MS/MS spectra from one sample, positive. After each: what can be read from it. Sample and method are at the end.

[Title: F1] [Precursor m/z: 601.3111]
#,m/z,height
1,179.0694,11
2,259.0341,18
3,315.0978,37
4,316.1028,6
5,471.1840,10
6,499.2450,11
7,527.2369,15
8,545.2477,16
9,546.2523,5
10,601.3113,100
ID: Likely formula C28H51O10P ([M+Na]+, ion C28H51NaO10P+). Elutes at 8.2 min.

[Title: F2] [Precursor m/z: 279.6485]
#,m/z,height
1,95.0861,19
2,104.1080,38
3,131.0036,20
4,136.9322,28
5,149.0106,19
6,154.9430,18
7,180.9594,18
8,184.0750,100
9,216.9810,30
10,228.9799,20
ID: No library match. Formula: undetermined. Elutes at 6.3 min.

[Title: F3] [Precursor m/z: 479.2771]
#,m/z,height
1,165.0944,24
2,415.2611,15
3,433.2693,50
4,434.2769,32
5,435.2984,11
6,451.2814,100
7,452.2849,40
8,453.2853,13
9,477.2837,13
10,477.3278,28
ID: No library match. Formula: undetermined. Neutral losses: CO to 451.2814, CH2O2 + H2O to 415.2611. Elutes at 6.9 min.

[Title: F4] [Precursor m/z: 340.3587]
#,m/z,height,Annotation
1,81.0704,2,C6H9+
2,184.2099,1,
3,186.2223,10,C12H28N+
4,187.2273,2,
5,198.1832,1,
6,200.2024,16,C12H26NO+
7,247.1206,1,
8,265.1294,1,
9,338.1116,8,
10,340.3585,100,precursor
ID: Ion formula probably C22H46NO+. This spectrum alone may not be enough to confirm it. Elutes at 6.1 min.
Candidates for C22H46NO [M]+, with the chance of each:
CCCCCCCCCC[N+](C)(C)CCCCCCCCC(C)=O (in silico), p=0.13
not listed, p=0.87

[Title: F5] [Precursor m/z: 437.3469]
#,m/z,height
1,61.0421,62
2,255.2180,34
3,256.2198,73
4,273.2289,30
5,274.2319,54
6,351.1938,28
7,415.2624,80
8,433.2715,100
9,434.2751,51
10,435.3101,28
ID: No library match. Formula: undetermined. Elutes at 6.9 min.

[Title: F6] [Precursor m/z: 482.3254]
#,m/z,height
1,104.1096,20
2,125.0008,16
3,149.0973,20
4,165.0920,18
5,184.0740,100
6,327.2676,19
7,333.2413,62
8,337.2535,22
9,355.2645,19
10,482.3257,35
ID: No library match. Formula: undetermined. Elutes at 6.2 min.

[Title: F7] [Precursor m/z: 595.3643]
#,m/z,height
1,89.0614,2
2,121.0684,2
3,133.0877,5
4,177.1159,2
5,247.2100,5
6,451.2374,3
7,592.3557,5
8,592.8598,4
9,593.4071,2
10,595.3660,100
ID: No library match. Formula: undetermined. By mass alone: 89.0614 C4H9O2+. Commonly read as 89.0614 (polyethylene glycol unit), though other structures fit. Elutes at 7.0 min.

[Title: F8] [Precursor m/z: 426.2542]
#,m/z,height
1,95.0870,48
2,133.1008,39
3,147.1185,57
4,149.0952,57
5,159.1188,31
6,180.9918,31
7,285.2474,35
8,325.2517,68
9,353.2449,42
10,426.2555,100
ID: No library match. Formula: undetermined. By mass alone: 159.1188 C12H15+, 147.1185 C11H15+, 95.0870 C7H11+. Elutes at 5.8 min.

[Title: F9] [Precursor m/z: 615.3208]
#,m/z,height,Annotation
1,148.0761,17,C9H10NO+
2,202.0878,100,C12H12NO2+
3,311.1418,20,
4,313.1575,71,
5,315.1727,87,
6,316.1766,15,
7,325.1573,40,
8,327.1718,36,
9,613.3083,20,
10,615.3237,19,precursor
ID: Tentatively Urobilinogen, CCC1=C(C)C(Cc2[nH]c(Cc3[nH]c(CC4NC(=O)C(C)=C4CC)c(C)c3CCC(=O)O)c(CCC(=O)O)c2C)NC1=O or a related isomer (C33H44N4O6, [M+Na]+). Likely class: Tetrapyrroles and derivatives. Elutes at 6.8 min.
Candidates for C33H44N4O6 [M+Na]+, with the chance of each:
Urobilinogen, CCC1=C(C)C(Cc2[nH]c(Cc3[nH]c(CC4NC(=O)C(C)=C4CC)c(C)c3CCC(=O)O)c(CCC(=O)O)c2C)NC1=O, p=0.33
CCC1=C(C)C(Cc2[nH]c(Cc3[nH]c(CC4NC(=O)C(CC)=C4C)c(C)c3CCC(=O)O)c(CCC(=O)O)c2C)NC1=O, p=0.16
not listed, p=0.51

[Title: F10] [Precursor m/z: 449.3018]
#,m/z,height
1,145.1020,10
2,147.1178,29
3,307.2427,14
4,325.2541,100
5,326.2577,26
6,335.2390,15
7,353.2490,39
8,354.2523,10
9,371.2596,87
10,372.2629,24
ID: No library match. Ranked ion formulas (unconfirmed): C25H41N2O5+, score 0.23. By mass alone: 147.1178 C11H15+, 145.1020 C11H13+. Elutes at 5.7 min.

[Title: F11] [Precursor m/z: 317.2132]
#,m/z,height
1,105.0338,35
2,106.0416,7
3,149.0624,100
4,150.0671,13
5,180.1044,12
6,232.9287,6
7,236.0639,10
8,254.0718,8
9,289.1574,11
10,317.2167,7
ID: Ion formula probably C20H29O3+. This spectrum alone may not be enough to confirm it. Some main peaks are unassigned, so the spectrum may be mixed. Elutes at 6.8 min.

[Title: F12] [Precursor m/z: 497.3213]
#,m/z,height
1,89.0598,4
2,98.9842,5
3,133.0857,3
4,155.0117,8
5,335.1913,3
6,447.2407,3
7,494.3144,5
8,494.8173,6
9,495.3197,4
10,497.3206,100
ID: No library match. Formula: undetermined. By mass alone: 89.0598 C4H9O2+. Commonly read as 89.0598 (polyethylene glycol unit), though other structures fit. Elutes at 7.2 min.

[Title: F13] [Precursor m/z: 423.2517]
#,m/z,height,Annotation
1,134.9850,11,C3H4O4P+
2,152.9957,39,C3H6O5P+
3,162.9800,35,C4H4O5P+
4,180.9910,100,C4H6O6P+
5,181.9940,4,
6,199.0022,14,C4H8O7P+
7,237.0540,6,C8H14O6P+
8,355.2148,3,
ID: [M+H]+ of C20H39O7P; best candidate, uncertain: dibutyl 2-dibutoxyphosphorylbutanedioate, CCCCOC(=O)CC(C(=O)OCCCC)P(=O)(OCCCC)OCCCC. Likely class: Organic phosphonic acids and derivatives. Elutes at 7.4 min.
Candidates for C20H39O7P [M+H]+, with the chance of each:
dibutyl 2-dibutoxyphosphorylbutanedioate, CCCCOC(=O)CC(C(=O)OCCCC)P(=O)(OCCCC)OCCCC, p=0.64
not listed, p=0.36

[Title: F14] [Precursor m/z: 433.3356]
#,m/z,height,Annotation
1,147.1184,18,C11H15+
2,161.1351,20,
3,255.2138,100,C19H27+
4,256.2178,22,
5,273.2244,81,C19H29O+
6,274.2279,18,
7,357.2823,14,C24H37O2+ (loss of C3H8O2)
8,415.3248,15,C27H43O3+ (loss of H2O)
9,430.3258,10,
10,431.2514,11,
ID: Tentatively Barbourgenin, CC1C2C(CC3C4CCC5CC(O)CCC5(C)C4CCC32C)OC12CCC(CO)CO2 or a related isomer (C27H44O4, [M+H]+). Elutes at 7.1 min.

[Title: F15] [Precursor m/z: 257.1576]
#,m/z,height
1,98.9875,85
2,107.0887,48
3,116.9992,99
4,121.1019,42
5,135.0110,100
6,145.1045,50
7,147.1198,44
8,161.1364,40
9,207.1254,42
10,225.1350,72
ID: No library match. Formula: undetermined. By mass alone: 121.1019 C9H13+. Elutes at 7.1 min.

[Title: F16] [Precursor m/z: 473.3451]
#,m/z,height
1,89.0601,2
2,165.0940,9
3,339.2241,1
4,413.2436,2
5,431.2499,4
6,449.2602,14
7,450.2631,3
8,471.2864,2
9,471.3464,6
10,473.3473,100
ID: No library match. Formula: undetermined. By mass alone: 89.0601 C4H9O2+. Commonly read as 89.0601 (polyethylene glycol unit), though other structures fit. Elutes at 7.1 min.

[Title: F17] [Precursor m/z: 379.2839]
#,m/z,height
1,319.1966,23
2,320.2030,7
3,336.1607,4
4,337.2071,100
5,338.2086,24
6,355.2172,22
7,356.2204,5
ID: Composition C21H40NaO4+; not identified further. This ion alone may not settle the call. Some main peaks are unassigned, so the spectrum may be mixed. Elutes at 8.0 min.

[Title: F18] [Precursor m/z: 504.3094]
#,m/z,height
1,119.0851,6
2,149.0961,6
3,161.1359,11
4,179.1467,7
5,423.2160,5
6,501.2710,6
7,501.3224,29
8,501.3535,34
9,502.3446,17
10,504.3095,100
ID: Ion formula probably C30H43NNaO4+. This ion alone may not settle the call. Elutes at 6.4 min.

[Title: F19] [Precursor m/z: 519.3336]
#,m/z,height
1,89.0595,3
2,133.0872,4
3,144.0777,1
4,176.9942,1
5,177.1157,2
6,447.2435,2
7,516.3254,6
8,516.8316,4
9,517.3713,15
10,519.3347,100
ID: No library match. Formula: undetermined. By mass alone: 89.0595 C4H9O2+. Commonly read as 89.0595 (polyethylene glycol unit), though other structures fit. Elutes at 7.3 min.

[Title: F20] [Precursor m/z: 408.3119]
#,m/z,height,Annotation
1,113.0600,13,C6H9O2+
2,145.1011,12,C11H13+
3,213.1662,24,C16H21+
4,319.2397,14,
5,337.2538,74,C24H33O+ (loss of H9NO3)
6,338.2563,19,
7,355.2654,100,C24H35O2+ (loss of 2 H2O + NH3)
8,356.2670,35,
9,357.2697,13,
10,373.2761,31,C24H37O3+ (loss of H2O + NH3)
ID: Tentatively 7alpha-hydroxy-3-oxo-5beta-cholan-24-oate, CC(CCC(=O)O)C1CCC2C3C(O)CC4CC(=O)CCC4(C)C3CCC12C or a related isomer (C24H38O4, [M+NH4]+). Likely class: Steroids and steroid derivatives. Elutes at 6.0 min.
Candidates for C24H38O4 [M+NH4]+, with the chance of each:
7alpha-hydroxy-3-oxo-5beta-cholan-24-oate, CC(CCC(=O)O)C1CCC2C3C(O)CC4CC(=O)CCC4(C)C3CCC12C, p=0.39
12alpha-hydroxy-3-oxo-5beta-cholan-24-oate, CC(CCC(=O)O)C1CCC2C3CCC4CC(=O)CCC4(C)C3CC(O)C12C, p=0.24
3beta-Hydroxy-11-oxo-5beta-cholan-24-oic Acid, CC(CCC(=O)O)C1CCC2C3CCC4CC(O)CCC4(C)C3C(=O)CC12C, p=0.06
CC(CCC(=O)O)C1CCC2C3CC(=O)C4CC(O)CCC4(C)C3CCC12C, p=0.05
not listed, p=0.26

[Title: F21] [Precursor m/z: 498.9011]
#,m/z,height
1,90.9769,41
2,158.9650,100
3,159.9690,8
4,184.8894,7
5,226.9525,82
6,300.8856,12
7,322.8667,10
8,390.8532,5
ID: Reads as salt cluster ion (C7H3O10F6Na6+). Elutes at 9.7 min.

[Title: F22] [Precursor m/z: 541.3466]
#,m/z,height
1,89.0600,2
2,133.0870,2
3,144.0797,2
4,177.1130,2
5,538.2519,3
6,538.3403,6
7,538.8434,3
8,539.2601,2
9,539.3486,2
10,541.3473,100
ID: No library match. Formula: undetermined. By mass alone: 89.0600 C4H9O2+. Commonly read as 89.0600 (polyethylene glycol unit), though other structures fit. Elutes at 7.3 min.

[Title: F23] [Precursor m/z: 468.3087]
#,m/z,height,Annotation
1,104.1049,19,
2,109.1038,20,
3,124.9996,19,C2H6O4P+
4,135.1183,18,C10H15+
5,147.1185,14,C11H15+
6,149.1328,13,C11H17+
7,184.0739,100,C5H15NO4P+
8,333.2453,39,C21H33O3+
9,449.2585,22,
10,465.2874,33,
ID: Ion formula probably C22H47NO7P+. Likely class: Glycerophospholipids. Elutes at 5.9 min.

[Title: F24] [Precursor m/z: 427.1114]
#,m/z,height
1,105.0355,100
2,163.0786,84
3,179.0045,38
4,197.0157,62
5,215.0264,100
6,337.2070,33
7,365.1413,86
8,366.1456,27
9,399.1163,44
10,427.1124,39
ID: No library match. Ranked ion formulas (unconfirmed): C25H19N2O3S+, score 0.13. Neutral losses: CO to 399.1163. Elutes at 6.8 min.

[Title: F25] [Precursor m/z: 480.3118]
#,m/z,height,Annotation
1,95.0850,8,C7H11+
2,137.1314,8,
3,145.1029,9,C11H13+
4,149.0983,20,C10H13O+
5,165.0919,100,C10H13O2+
6,308.2998,25,
7,309.3008,9,
8,477.2818,11,
9,477.3184,16,
10,478.3215,10,
ID: Composition C23H47NO7P+; not identified further. Likely class: Glycerophospholipids. A better scan would help confirm this. Elutes at 6.5 min.

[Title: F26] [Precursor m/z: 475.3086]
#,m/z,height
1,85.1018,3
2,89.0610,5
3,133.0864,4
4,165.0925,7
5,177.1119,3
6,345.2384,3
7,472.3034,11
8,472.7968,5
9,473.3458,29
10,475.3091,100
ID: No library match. Formula: undetermined. By mass alone: 89.0610 C4H9O2+, 85.1018 C6H13+. Commonly read as 89.0610 (polyethylene glycol unit), though other structures fit. Elutes at 7.2 min.

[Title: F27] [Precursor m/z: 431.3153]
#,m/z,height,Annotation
1,161.1340,11,C12H17+
2,201.1653,6,C15H21+
3,253.1965,30,C19H25+
4,271.2068,100,C19H27O+
5,272.2097,20,
6,355.2651,6,C24H35O2+ (loss of C3H8O2)
7,413.3072,15,C27H41O3+ (loss of H2O)
8,428.2724,6,
9,428.7744,7,
10,429.3203,20,
ID: Likely formula C27H42O4 ([M+H]+, ion C27H43O4+). Likely class: Steroids and steroid derivatives. A better scan would help confirm this. Elutes at 7.2 min.

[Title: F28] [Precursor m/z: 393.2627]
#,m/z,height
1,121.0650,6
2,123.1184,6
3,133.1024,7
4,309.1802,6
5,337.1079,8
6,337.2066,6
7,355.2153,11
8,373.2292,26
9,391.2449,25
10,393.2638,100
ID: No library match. Formula: undetermined. By mass alone: 133.1024 C10H13+, 123.1184 C9H15+. Elutes at 6.1 min.

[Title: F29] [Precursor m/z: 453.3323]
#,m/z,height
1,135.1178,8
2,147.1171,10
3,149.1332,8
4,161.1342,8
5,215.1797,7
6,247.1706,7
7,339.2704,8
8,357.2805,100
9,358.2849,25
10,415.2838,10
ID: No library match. Ranked ion formulas (unconfirmed): C25H45N2O5+, score 0.22. By mass alone: 161.1342 C12H17+, 149.1332 C11H17+, 135.1178 C10H15+. Elutes at 5.9 min.

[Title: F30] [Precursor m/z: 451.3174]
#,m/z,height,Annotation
1,149.0617,22,C9H9O2+
2,159.1179,14,C12H15+
3,213.1639,12,C16H21+
4,337.2521,50,C19H33N2O3+
5,338.2567,13,
6,355.2649,100,C24H35O2+ (loss of CH8N2O3)
7,356.2667,22,
8,357.2790,13,
9,373.2747,22,
10,449.2864,9,
ID: Ion formula probably C25H43N2O5+. Elutes at 6.0 min.

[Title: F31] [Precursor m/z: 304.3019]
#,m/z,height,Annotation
1,80.0501,23,C5H6N+
2,302.2854,2,
3,304.3011,100,precursor
ID: [M]+ of C21H38N; probably Cetylpyridinium, CCCCCCCCCCCCCCCC[n+]1ccccc1 or a near isomer. Likely class: Pyridines and derivatives. Elutes at 7.5 min.
Candidates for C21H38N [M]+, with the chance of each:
Cetylpyridinium, CCCCCCCCCCCCCCCC[n+]1ccccc1, p=0.45
not listed, p=0.55

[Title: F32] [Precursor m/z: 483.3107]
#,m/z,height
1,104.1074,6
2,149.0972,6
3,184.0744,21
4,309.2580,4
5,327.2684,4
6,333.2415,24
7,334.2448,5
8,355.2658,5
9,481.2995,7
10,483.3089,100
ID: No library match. Formula: undetermined. By mass alone: 104.1074 C5H14NO+. Commonly read as 104.1074 (choline), though other structures fit. Elutes at 6.2 min.

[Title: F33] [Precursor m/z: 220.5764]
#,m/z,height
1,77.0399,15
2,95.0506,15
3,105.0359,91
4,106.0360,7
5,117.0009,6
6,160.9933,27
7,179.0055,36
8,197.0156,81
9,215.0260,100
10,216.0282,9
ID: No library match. Formula: undetermined. Elutes at 6.7 min.

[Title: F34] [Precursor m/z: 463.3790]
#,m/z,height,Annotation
1,165.0920,100,C10H13O2+
2,166.0944,11,
3,177.0915,12,C11H13O2+
4,189.0928,8,C12H13O2+
5,191.1079,11,C12H15O2+
6,203.1071,10,C13H15O2+
7,205.1243,24,C13H17O2+
8,231.1390,13,C15H19O2+
9,427.3590,33,C29H47O2+ (loss of 2 H2O)
10,428.3589,8,
ID: Tentatively Cc1c(C)c2c(c(C)c1O)CCC(C)(CCCC(C)CCCC(C)(O)CCCC(C)(C)O)O2 or a related isomer (C29H50O4, [M+H]+). Likely class: Prenol lipids. Elutes at 8.3 min.
Candidates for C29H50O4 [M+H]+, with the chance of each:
Cc1c(C)c2c(c(C)c1O)CCC(C)(CCCC(C)CCCC(C)(O)CCCC(C)(C)O)O2, p=0.37
CC1=C(C)C(=O)C(CCC(C)(O)CCCC(C)CCCC(C)CCCC(C)(C)O)=C(C)C1=O, p=0.10
Cc1c(C)c2c(c(C)c1O)CCC(C)(CCCC(C)CC(O)CC(C)CCCC(C)(C)O)O2, p=0.09
Cc1c(C)c2c(c(C)c1O)CC(O)C(C)(CCCC(C)CCCC(C)CCCC(C)CO)O2 (in silico), p=0.04
not listed, p=0.40

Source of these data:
Organism or sample type: Homo sapiens
Mass spectrometer: impact
This injection: method: C18 RP-UHPLC, positive mode, Bruker Maxis Impact; material: Stool
Study: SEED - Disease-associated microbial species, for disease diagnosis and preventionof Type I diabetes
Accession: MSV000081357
